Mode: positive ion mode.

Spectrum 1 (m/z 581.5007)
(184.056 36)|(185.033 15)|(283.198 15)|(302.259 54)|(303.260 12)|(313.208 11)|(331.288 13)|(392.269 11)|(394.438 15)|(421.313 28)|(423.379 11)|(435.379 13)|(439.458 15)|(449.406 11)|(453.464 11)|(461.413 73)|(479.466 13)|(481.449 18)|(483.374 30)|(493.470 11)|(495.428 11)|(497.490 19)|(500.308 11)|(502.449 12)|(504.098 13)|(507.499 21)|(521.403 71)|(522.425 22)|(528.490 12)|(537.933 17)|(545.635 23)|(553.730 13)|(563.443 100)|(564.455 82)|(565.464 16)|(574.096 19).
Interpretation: Ion formula probably C36H66N2NaO2+. This ion alone may not settle the call. Much of the strong signal is not assigned to this ion. Eluted at 21.1 min.

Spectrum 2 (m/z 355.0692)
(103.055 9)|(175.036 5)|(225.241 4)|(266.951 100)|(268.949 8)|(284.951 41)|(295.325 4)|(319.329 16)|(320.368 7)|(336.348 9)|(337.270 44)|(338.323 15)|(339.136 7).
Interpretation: Likely siloxane background ion. This scan alone may not settle the call. Eluted at 21.2 min.

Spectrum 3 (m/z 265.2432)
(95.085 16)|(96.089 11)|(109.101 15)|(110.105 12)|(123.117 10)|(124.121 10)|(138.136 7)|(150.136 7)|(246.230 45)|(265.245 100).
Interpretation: No confident match or formula. Eluted at 21.2 min.

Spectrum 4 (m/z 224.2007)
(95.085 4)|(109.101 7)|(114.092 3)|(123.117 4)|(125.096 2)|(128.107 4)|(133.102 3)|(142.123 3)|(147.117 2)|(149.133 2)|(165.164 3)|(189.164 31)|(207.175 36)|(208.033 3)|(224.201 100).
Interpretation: Tentatively the lipid FA 14:2 amide (C14H25NO, [M+H]+). Eluted at 21.2 min.
Peaks: 224.201 C14H26NO+ precursor | 207.175 C14H23O+ (NH3 lost) | 189.164 C14H21+ (H2O + NH3 lost) | 165.164 C12H21+ (C2H5NO lost) | 149.133 C11H17+ (C3H9NO lost) | 147.117 C11H15+ (C3H11NO lost) | 142.123 C8H16NO+ (C6H10 lost) | 128.107 C7H14NO+ (C7H12 lost) | 125.096 C8H13O+ (C6H13N lost) | 123.117 C9H15+ (C5H11NO lost) | 114.092 C6H12NO+ (C8H14 lost) | 109.101 C8H13+ (C6H13NO lost) | 95.085 C7H11+ (C7H15NO lost)

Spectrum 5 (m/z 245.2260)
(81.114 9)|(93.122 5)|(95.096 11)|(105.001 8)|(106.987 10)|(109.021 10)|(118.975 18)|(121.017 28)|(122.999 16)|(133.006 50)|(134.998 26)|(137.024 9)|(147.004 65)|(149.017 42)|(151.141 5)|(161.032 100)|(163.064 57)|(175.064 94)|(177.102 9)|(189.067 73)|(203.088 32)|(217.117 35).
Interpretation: Ion formula probably C18H29+. This ion alone may not settle the call. Much of the strong signal is not assigned to this ion. Eluted at 21.2 min.

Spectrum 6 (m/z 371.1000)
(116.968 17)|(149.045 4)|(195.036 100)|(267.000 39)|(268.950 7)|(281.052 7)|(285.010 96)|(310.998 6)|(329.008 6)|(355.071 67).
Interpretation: Likely siloxane background ion. Eluted at 21.2 min.

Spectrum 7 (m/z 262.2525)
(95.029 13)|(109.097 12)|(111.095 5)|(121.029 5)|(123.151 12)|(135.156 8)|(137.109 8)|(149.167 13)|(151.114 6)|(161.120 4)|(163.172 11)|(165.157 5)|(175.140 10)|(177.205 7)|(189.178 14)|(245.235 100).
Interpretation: Ion formula C18H32N+; adduct and structure open. This scan alone may not settle the call. Much of the strong signal is not assigned to this ion. Eluted at 21.3 min.

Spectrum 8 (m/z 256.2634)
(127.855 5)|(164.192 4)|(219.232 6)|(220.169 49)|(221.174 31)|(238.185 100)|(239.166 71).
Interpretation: Ion formula probably C16H34NO+. This scan alone may not settle the call. Much of the strong signal is not assigned to this ion. Eluted at 21.4 min.

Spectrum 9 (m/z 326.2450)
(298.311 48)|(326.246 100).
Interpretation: Ion formula probably C20H33NNaO+. This ion alone may not settle the call. Eluted at 21.4 min.

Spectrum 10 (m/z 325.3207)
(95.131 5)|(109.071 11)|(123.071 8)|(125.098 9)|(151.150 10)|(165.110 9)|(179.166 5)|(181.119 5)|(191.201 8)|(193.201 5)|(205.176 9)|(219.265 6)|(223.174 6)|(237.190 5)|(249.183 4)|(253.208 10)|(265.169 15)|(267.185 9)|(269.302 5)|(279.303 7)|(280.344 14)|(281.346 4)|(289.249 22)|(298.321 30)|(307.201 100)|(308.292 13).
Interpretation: Ion formula probably C20H41N2O+. This scan alone may not settle the call. Much of the strong signal is not assigned to this ion. Eluted at 21.4 min.

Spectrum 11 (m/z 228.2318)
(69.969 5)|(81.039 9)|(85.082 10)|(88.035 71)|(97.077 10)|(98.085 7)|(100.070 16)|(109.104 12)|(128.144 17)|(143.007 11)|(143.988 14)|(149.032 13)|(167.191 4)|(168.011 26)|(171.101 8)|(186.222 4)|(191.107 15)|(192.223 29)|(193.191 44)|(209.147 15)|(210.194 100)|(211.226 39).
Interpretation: Ion formula probably C14H30NO+. Much of the strong signal is not assigned to this ion. Eluted at 21.5 min.

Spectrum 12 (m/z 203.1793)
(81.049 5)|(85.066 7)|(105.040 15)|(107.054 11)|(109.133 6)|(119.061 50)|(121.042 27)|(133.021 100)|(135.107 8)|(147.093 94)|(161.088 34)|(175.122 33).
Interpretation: Ion formula probably C15H23+. This scan alone may not settle the call. Much of the strong signal is not assigned to this ion. Eluted at 21.6 min.

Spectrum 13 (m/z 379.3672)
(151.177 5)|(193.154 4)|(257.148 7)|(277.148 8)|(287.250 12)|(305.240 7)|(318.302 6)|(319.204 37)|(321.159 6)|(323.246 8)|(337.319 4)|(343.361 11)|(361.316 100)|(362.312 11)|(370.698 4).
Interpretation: Ion formula probably C24H47N2O+. This scan alone may not settle the call. Much of the strong signal is not assigned to this ion. Eluted at 21.6 min.

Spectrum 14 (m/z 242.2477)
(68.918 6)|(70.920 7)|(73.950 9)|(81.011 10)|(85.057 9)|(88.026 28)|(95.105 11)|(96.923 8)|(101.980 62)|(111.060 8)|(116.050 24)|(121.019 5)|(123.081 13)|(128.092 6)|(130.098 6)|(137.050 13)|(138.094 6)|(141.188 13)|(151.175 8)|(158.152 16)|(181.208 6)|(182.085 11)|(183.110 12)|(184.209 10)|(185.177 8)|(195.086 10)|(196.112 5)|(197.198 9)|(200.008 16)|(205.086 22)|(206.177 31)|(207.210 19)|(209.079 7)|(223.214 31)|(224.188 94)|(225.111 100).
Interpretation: Unassigned. Eluted at 21.8 min.

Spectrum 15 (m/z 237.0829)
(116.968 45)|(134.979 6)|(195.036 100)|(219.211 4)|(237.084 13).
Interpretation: Probably not a sample metabolite as such: calcium adduct ion, CaC8H21O3S+. Eluted at 21.8 min.

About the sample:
Sample origin: Homo sapiens
Mass spectrometer: LTQ Orbitrap Velos
Sample: material: Calu-3 2B4 cells; treatment: icMERS-CoV infection; time: 7 hours; method: lipidomics, positive mode
Title: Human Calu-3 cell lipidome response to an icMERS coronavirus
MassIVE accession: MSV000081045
